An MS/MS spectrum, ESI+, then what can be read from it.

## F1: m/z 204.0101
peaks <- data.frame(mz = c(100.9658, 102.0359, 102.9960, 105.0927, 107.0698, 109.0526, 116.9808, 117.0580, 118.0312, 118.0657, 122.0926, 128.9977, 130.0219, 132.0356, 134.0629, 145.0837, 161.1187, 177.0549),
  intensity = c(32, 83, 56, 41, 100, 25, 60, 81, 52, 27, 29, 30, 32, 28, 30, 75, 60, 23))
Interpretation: No annotation. Eluted at 0.2 min.

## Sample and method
Listed for the study as a whole: rat, mouse
Mass spectrometer: 6530 QTOF/MS
Preparation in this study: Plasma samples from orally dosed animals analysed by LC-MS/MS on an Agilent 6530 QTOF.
This injection: time: 2 h; material: plasma
Title: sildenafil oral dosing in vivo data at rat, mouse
